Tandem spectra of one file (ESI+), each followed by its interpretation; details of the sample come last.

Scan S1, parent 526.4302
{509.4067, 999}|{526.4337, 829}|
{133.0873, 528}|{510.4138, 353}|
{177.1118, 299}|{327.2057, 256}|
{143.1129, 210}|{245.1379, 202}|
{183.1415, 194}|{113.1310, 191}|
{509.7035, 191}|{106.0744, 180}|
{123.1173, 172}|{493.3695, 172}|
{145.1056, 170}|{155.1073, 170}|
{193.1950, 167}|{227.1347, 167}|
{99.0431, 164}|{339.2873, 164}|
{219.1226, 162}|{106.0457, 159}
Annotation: Small ions: 155.1073 C9H15O2+, 123.1173 C9H15+. No confident formula. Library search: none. It comes off at 6.9 min.

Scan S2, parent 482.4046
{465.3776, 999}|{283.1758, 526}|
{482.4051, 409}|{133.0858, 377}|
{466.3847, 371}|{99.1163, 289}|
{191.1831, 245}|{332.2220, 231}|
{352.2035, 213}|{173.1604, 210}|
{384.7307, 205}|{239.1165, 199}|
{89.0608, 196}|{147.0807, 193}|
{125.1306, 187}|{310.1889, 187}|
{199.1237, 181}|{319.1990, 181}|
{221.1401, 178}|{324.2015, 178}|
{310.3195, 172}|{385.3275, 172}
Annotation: Best ion formula, uncertain: C25H56NO7+. The call may need more than this one scan. It comes off at 6.9 min.

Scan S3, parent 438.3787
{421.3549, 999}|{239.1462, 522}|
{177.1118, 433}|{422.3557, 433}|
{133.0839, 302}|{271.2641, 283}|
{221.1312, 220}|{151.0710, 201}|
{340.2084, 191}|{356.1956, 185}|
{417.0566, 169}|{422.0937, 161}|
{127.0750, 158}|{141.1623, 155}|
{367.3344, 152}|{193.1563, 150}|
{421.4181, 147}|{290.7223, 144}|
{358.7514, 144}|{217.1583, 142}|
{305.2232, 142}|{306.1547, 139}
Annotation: Best ion formula, uncertain: C23H52NO6+. A better scan would help confirm this. Some main peaks are unassigned, so the spectrum may be mixed. It comes off at 6.9 min.

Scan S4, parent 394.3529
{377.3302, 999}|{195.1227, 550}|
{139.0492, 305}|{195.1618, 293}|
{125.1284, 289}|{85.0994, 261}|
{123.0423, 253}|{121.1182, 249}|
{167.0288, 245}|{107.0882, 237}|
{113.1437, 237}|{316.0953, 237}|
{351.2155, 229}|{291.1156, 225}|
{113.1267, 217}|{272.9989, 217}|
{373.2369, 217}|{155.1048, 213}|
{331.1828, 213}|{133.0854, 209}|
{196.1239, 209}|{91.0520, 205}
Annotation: Best ion formula, uncertain: C21H48NO5+. A better scan would help confirm this. Some main peaks are unassigned, so the spectrum may be mixed. It comes off at 6.9 min.

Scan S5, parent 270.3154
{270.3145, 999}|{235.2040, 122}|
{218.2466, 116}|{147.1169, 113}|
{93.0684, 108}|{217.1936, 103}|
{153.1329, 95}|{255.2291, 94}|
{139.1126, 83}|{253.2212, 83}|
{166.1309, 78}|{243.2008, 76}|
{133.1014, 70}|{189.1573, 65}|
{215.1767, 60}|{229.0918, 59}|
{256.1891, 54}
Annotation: Best ion formula, uncertain: C18H40N+. A better scan would help confirm this. It comes off at 6.9 min.

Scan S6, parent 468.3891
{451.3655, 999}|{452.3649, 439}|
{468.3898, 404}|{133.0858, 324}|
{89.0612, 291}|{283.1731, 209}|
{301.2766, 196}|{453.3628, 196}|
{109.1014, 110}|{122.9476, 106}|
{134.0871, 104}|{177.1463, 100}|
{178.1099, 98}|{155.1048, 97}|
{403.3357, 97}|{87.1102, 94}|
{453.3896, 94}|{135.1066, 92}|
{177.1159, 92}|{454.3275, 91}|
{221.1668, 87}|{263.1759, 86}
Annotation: Best ion formula, uncertain: C24H54NO7+. A better scan would help confirm this. It comes off at 6.9 min.

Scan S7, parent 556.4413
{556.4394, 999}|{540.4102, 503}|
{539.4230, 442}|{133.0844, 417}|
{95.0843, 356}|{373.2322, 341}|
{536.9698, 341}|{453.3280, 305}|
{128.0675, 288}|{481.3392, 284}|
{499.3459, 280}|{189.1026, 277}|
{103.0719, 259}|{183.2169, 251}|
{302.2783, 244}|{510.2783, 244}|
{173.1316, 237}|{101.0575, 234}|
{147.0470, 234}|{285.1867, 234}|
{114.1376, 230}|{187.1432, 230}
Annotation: Best ion formula, uncertain: C28H62NO9+. A better scan would help confirm this. Some main peaks are unassigned, so the spectrum may be mixed. It comes off at 6.9 min.

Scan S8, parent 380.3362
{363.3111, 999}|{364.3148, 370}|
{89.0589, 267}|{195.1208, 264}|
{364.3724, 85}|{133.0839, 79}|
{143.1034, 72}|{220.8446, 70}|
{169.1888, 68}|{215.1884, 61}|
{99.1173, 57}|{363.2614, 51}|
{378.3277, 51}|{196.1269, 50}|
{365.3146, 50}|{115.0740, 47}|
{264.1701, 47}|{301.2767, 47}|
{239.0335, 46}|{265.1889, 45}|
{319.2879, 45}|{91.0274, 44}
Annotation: Tentatively 3,6,9,12-Tetraoxatetracosan-1-ol, CCCCCCCCCCCCOCCOCCOCCOCCO or a related isomer (C20H42O5, [M+NH4]+). A better scan would help confirm this. Confidence 0.63. It comes off at 6.9 min.
Peaks: 363.3111 C20H43O5+; 99.1173 C7H15+
Possible structures for C20H42O5 [M+NH4]+ (probability): 3,6,9,12-Tetraoxatetracosan-1-ol, CCCCCCCCCCCCOCCOCCOCCOCCO 63%; not listed 37%

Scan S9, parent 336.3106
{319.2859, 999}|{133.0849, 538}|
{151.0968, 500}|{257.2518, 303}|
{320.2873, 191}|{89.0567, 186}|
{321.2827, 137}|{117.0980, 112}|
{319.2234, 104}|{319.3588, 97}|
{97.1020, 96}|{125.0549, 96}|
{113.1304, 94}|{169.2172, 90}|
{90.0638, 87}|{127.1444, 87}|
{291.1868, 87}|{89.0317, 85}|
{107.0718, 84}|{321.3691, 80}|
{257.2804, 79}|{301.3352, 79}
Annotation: Best ion formula, uncertain: C18H42NO4+. It comes off at 6.9 min.

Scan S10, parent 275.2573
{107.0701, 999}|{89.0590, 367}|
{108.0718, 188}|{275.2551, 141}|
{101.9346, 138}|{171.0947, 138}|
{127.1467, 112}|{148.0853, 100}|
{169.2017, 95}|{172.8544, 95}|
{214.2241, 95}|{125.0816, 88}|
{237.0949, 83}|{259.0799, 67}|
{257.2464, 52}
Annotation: Tentatively 2-(2-dodecoxyethoxy)ethanol, CCCCCCCCCCCCOCCOCCO or a related isomer (C16H34O3, [M+H]+). A better scan would help confirm this. Confidence 0.63. It comes off at 6.9 min.
Peaks: 275.2551 C16H35O3+ (precursor); 257.2464 C16H33O2+; 107.0701 C4H11O3+
Possible structures for C16H34O3 [M+H]+ (probability): 2-(2-dodecoxyethoxy)ethanol, CCCCCCCCCCCCOCCOCCO 63%; not listed 37%

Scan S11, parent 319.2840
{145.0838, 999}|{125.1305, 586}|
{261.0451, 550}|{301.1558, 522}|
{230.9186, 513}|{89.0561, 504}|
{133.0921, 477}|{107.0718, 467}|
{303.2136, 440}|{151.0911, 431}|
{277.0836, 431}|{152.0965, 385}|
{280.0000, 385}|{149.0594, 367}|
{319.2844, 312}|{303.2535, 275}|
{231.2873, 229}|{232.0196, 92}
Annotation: Best ion formula, uncertain: C18H39O4+. A better scan would help confirm this. Some main peaks are unassigned, so the spectrum may be mixed. It comes off at 6.9 min.

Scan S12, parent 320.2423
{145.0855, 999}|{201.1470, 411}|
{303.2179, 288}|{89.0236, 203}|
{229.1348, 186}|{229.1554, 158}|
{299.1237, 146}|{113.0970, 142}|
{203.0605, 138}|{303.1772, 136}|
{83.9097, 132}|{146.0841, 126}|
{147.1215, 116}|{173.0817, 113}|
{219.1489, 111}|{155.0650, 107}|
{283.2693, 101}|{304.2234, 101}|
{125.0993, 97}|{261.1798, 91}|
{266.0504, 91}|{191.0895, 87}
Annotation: Best ion formula, uncertain: C16H34NO5+. A better scan would help confirm this. It comes off at 7.0 min.

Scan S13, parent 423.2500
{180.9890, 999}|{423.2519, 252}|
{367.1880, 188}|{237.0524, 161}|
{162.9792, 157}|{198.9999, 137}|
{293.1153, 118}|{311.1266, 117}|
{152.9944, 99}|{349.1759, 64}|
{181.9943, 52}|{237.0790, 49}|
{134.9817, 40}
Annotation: [M+H]+ of C20H39O7P, probably dibutyl 2-dibutoxyphosphorylbutanedioate, CCCCOC(=O)CC(C(=O)OCCCC)P(=O)(OCCCC)OCCCC. Confidence 0.75. It comes off at 7.0 min.
Peaks: 423.2519 C20H40O7P+ (precursor); 367.1880 C16H32O7P+; 349.1759 C16H30O6P+; 311.1266 C12H24O7P+; 293.1153 C12H22O6P+; 237.0524 C8H14O6P+; 198.9999 C4H8O7P+; 180.9890 C4H6O6P+; 162.9792 C4H4O5P+; 152.9944 C3H6O5P+
Possible structures for C20H39O7P [M+H]+ (probability): dibutyl 2-dibutoxyphosphorylbutanedioate, CCCCOC(=O)CC(C(=O)OCCCC)P(=O)(OCCCC)OCCCC 75%; not listed 25%

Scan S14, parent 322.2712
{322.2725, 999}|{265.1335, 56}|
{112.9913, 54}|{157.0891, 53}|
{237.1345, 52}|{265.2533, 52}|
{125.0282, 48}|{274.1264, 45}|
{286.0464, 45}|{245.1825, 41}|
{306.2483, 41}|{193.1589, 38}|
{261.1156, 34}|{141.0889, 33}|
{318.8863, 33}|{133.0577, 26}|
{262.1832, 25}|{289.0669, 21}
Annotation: Ion formula C18H37NNaO2+; adduct and structure open. Another ion of the same compound would help confirm this. It comes off at 7.0 min.

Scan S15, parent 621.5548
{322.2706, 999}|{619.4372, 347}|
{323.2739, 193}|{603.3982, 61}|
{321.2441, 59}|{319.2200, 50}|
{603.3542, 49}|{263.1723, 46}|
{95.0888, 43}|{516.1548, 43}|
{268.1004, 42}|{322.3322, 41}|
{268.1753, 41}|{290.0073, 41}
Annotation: Best ion formula, uncertain: C36H74N2NaO4+. Confidence 0.58. It comes off at 7.0 min.
Peaks: 322.2706 C18H37NNaO2+

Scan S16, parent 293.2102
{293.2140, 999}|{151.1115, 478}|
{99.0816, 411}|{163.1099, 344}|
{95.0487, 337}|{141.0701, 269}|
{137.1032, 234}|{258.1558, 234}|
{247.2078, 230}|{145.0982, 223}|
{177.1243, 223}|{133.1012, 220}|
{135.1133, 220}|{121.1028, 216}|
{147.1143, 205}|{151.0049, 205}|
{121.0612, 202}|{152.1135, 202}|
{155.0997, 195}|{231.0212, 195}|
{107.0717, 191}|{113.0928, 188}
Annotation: Small ions: 151.1115 C10H15O+, 133.1012 C10H13+. No confident formula. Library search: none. It comes off at 7.0 min.

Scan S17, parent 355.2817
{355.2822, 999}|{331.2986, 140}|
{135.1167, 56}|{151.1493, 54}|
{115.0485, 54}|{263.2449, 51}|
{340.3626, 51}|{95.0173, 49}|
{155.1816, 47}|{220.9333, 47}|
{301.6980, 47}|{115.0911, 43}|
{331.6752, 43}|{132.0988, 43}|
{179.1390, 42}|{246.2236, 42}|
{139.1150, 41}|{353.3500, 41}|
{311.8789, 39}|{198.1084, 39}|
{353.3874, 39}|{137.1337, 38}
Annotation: Best ion formula, uncertain: C19H40NaO4+. Another ion of the same compound would help confirm this. It comes off at 7.0 min.

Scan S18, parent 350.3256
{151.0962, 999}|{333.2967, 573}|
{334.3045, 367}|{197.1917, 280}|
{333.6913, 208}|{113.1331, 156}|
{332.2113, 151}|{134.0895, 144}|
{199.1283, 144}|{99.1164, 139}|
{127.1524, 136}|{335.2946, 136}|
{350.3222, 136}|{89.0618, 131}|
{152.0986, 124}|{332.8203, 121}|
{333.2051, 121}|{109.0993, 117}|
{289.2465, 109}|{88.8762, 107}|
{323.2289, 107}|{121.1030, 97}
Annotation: Best ion formula, uncertain: C19H44NO4+. A better scan would help confirm this. It comes off at 7.0 min.

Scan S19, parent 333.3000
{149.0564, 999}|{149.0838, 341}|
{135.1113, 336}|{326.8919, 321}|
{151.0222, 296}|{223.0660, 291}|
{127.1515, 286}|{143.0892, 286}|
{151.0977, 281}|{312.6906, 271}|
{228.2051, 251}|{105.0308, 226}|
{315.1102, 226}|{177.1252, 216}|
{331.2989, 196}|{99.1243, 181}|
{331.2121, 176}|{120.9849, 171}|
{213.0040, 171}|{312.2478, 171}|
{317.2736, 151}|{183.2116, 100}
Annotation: Ion formula C19H41O4+; adduct and structure open. A better scan would help confirm this. Some main peaks are unassigned, so the spectrum may be mixed. It comes off at 7.1 min.

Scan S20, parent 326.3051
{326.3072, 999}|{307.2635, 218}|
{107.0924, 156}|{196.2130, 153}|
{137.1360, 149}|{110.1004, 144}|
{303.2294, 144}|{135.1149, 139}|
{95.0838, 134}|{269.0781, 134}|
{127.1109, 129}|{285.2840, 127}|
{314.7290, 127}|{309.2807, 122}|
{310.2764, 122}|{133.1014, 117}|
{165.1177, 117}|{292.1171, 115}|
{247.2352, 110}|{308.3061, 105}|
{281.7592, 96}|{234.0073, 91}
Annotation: Best ion formula, uncertain: C20H40NO2+. Some main peaks are unassigned, so the spectrum may be mixed. It comes off at 7.1 min.

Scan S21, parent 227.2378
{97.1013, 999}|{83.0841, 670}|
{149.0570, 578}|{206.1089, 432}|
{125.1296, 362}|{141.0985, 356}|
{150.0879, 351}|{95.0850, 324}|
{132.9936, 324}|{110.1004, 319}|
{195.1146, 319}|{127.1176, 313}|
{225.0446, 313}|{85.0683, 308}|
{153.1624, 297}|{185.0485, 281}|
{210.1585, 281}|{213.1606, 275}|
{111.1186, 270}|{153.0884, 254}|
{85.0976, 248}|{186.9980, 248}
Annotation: Small ions: 97.1013 C7H13+. No confident formula. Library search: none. It comes off at 7.1 min.

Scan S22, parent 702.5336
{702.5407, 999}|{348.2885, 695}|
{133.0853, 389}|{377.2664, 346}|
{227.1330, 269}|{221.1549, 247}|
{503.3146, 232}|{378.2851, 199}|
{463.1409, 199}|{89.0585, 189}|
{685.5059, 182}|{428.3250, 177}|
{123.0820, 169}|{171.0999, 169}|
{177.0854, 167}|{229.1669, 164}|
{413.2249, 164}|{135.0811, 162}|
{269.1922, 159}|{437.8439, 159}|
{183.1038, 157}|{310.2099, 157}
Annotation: Precursor loses NH3 to 685.5059. Small ions: 135.0811 C9H11O+. No confident formula. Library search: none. It comes off at 7.1 min.

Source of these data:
Source: Homo sapiens
MS platform: maXis
Clinical group: psoriasis
Material: skin swab
Method: C18 reverse phase, ESI positive, maXis
Extract: ethanol-water (1:1)
Data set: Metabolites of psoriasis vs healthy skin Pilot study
